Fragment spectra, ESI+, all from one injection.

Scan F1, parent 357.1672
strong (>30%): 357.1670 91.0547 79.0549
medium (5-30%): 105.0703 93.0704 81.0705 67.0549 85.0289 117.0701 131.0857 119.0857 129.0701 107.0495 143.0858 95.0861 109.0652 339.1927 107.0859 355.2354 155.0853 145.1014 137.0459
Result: By mass alone: 155.0853 C12H11+, 145.1014 C11H13+, 143.0858 C11H11+, 131.0857 C10H11+, 129.0701 C10H9+, 119.0857 C9H11+, 117.0701 C9H9+, 109.0652 C7H9O+, 107.0859 C8H11+, 107.0495 C7H7O+, 105.0703 C8H9+, 95.0861 C7H11+, 93.0704 C7H9+, 91.0547 C7H7+, 85.0289 C4H5O2+, 81.0705 C6H9+, 79.0549 C6H7+, 67.0549 C5H7+. Eluted at 2.6 min.

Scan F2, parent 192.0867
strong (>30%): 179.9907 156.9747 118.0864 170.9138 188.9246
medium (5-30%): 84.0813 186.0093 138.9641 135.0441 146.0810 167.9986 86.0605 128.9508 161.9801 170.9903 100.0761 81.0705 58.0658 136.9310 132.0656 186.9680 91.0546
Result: The ion is C7H14NO5+. A better scan would help confirm this. Much of the strong signal is not assigned to this ion. Eluted at 0.4 min.

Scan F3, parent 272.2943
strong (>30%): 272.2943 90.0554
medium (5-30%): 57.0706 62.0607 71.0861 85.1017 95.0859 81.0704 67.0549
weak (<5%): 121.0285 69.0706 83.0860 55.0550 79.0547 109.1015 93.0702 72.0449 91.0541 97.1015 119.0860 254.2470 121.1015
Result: Ion formula probably C17H38NO+. Eluted at 2.9 min.
Chance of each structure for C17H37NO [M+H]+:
  CCCCCCCCCCCCCC(C)NCCO (in silico) (0.11)
  other (0.89)
Peak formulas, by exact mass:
  55.0550 C4H7+
  57.0706 C4H9+
  62.0607 C2H8NO+
  67.0549 C5H7+
  69.0706 C5H9+
  71.0861 C5H11+
  81.0704 C6H9+
  83.0860 C6H11+
  85.1017 C6H13+
  95.0859 C7H11+
  97.1015 C7H13+
  109.1015 C8H13+
  272.2943 precursor

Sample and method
Organism: Mus musculus
Acquired on: Q Exactive
Method: C8 column, positive mode, Q Exactive
Material: heart slices
Extract: aqueous only, no organic extraction
Latitude and longitude as deposited: 35.19 N, 97.44 W
Data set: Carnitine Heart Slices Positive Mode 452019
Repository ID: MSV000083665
